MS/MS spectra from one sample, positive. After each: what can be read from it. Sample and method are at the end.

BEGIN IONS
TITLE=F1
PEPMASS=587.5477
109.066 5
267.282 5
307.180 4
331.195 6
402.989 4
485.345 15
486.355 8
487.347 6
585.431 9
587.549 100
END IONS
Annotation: Composition C36H72N2NaO2+; not identified further. Another ion of the same compound would help confirm this. Observed at 8.5 min.

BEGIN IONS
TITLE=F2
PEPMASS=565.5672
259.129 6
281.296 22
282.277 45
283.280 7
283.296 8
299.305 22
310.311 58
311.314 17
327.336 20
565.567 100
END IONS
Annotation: [M+H]+ of C36H72N2O2; a weak lead is N-[2-(hexadecanoylamino)ethyl]octadecanamide, CCCCCCCCCCCCCCCCCC(=O)NCCNC(=O)CCCCCCCCCCCCCCC or something close to it. Observed at 8.6 min.
Peak assignments: 565.567: precursor; 327.336: C20H43N2O+; 310.311: C20H40NO+; 299.305: C18H39N2O+; 282.277: C18H36NO+; 281.296: C18H37N2+
Structure candidates for C36H72N2O2 [M+H]+, most likely first: 70% N-[2-(hexadecanoylamino)ethyl]octadecanamide, CCCCCCCCCCCCCCCCCC(=O)NCCNC(=O)CCCCCCCCCCCCCCC; 30% not listed

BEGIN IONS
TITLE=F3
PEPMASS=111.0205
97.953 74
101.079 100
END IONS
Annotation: Best ion formula, uncertain: C2H8O3P+. This scan alone may not settle the call. Observed at 8.7 min.

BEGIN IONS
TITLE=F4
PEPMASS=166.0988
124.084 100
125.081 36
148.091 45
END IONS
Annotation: Composition C8H12N3O+; not identified further. This scan alone may not settle the call. Observed at 8.7 min.

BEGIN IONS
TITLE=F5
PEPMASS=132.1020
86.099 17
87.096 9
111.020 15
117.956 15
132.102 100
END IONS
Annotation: Composition C6H14NO2+; not identified further. Observed at 8.7 min.

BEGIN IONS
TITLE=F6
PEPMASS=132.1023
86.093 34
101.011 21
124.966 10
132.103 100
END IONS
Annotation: Composition C6H14NO2+; not identified further. Observed at 8.8 min.

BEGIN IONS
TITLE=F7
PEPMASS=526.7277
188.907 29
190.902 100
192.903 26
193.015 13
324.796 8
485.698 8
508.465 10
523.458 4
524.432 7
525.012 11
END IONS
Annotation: Reads as inorganic or metal-containing ion. This scan alone may not settle the call. Observed at 9.0 min.

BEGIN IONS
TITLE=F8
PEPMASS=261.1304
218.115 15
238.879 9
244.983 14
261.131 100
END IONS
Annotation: Composition C10H22NaO6+; not identified further. Another ion of the same compound would help confirm this. Observed at 9.1 min.

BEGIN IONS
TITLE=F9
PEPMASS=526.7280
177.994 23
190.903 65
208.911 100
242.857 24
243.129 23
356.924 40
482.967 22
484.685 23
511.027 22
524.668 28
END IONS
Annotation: Reads as inorganic or metal-containing ion. This scan alone may not settle the call. Observed at 9.2 min.

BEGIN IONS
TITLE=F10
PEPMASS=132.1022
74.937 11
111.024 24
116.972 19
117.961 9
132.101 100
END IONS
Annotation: Composition C6H14NO2+; not identified further. Observed at 9.2 min.

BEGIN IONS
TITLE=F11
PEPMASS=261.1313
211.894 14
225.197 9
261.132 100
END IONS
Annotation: Composition C10H22NaO6+; not identified further. Another ion of the same compound would help confirm this. Observed at 9.2 min.

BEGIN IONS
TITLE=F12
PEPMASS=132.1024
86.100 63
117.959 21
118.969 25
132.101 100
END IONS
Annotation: Composition C6H14NO2+; not identified further. Observed at 9.2 min.

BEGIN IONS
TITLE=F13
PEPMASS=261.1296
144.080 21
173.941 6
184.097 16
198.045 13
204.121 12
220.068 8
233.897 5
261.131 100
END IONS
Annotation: Best ion formula, uncertain: C10H22NaO6+. Another ion of the same compound would help confirm this. Observed at 9.3 min.

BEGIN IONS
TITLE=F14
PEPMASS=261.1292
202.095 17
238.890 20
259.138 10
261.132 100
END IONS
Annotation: Best ion formula, uncertain: C10H22NaO6+. Another ion of the same compound would help confirm this. Observed at 9.4 min.

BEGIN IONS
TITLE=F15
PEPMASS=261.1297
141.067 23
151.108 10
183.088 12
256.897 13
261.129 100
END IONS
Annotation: [M+Na]+ of C10H22O6; best candidate, uncertain: pentaethylene glycol, OCCOCCOCCOCCOCCO. Another ion of the same compound would help confirm this. Observed at 9.5 min.
Peak assignments: 261.129: precursor; 183.088: C6H15O6+ loss of C4H7Na; 151.108: C8H16NaO+ loss of C2H6O5

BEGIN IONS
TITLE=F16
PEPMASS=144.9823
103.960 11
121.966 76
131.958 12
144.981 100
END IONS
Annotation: Likely iron adduct ion: FeC3H7NO2+. Observed at 9.5 min.

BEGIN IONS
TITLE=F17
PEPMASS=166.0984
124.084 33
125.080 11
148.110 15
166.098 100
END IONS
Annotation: Best ion formula, uncertain: C8H12N3O+. This scan alone may not settle the call. Observed at 9.5 min.

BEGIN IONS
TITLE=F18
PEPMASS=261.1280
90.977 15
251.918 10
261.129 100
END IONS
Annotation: Best ion formula, uncertain: C10H22NaO6+. Another ion of the same compound would help confirm this. Observed at 9.5 min.

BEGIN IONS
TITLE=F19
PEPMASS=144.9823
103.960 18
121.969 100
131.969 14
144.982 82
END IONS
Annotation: Reads as inorganic or metal-containing ion. Observed at 9.5 min.

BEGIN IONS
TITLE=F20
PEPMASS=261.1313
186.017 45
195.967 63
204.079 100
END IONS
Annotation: Best ion formula, uncertain: C10H22NaO6+. Another ion of the same compound would help confirm this. Observed at 9.5 min.

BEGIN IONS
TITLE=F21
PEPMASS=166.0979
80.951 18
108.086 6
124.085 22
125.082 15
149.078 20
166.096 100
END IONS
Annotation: Best ion formula, uncertain: C8H12N3O+. This scan alone may not settle the call. Observed at 9.6 min.

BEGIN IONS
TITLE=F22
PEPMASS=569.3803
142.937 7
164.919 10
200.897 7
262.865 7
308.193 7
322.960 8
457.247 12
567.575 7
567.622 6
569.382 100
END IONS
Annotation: Composition C33H54NaO6+; not identified further. Another ion of the same compound would help confirm this. Observed at 9.7 min.

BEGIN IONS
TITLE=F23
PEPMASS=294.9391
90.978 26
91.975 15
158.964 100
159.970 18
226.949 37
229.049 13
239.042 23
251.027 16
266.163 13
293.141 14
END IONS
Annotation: Likely salt cluster ion: C4O4F6Na3+. Observed at 9.9 min.

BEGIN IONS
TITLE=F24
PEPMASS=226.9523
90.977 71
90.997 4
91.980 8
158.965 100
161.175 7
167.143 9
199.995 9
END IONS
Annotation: Reads as inorganic or metal-containing ion. Observed at 9.9 min.

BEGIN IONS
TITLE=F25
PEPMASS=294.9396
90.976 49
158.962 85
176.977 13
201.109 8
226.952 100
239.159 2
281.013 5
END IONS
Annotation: Likely salt cluster ion: C4O4F6Na3+. Observed at 9.9 min.

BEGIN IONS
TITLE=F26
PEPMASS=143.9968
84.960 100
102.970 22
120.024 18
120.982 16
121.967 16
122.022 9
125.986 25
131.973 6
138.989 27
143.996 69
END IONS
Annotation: Reads as inorganic or metal-containing ion. Observed at 10.0 min.

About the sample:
Sample origin: Homo sapiens
Instrument: maXis
Material: facial skin swab
Extract: ethanol-water 1:1
Method: C18 reverse phase, ESI positive, maXis
Clinical group: healthy
Project: Shiseido skin samples
Repository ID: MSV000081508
